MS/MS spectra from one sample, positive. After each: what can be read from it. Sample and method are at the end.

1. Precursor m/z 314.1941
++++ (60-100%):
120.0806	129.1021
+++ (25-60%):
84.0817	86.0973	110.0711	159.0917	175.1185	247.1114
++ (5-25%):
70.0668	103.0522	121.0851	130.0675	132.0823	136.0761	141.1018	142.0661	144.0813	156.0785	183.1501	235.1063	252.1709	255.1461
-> Small ions: 159.0917 C10H11N2+, 144.0813 C10H10N+, 142.0661 C10H8N+, 86.0973 C5H12N+, 84.0817 C5H10N+. Retention 3.5 min.

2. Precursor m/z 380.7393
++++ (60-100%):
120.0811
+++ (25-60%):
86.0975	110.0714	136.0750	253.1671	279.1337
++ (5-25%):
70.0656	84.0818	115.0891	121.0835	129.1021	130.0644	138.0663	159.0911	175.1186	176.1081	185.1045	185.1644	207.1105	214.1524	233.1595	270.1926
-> Small ions: 86.0975 C5H12N+, 84.0818 C5H10N+, 70.0656 C4H8N+. Retention 3.5 min.

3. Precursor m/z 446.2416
++++ (60-100%):
86.0971 [C5H12N+]	120.0804	159.0909 [C10H11N2+]	269.1393	270.1244 [C15H16N3O2+]
+++ (25-60%):
110.0713 [C5H8N3+]	130.0653 [C9H8N+]	132.0811 [C9H10N+]	136.0760 [C8H10NO+]	173.1276	187.0885	187.1441 [C9H19N2O2+]	199.1796	201.1227 [C9H17N2O3+]	225.1015 [C14H13N2O+]	229.1540 [C11H21N2O3+]
++ (5-25%):
129.1023	132.1026 [C6H14NO2+]	271.0605 [C15H11O5+]	271.1302	287.1505 [C15H19N4O2+]	301.1573
-> [M+H]+ of C22H31N5O5; a weak lead is CCC(C)C(NC(=O)C(N)CCC(N)=O)C(=O)NC(Cc1c[nH]c2ccccc12)C(=O)O or something close to it. (p = 0.51). Retention 3.6 min.

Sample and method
Species: Mus musculus
Acquired on: impact
Preparation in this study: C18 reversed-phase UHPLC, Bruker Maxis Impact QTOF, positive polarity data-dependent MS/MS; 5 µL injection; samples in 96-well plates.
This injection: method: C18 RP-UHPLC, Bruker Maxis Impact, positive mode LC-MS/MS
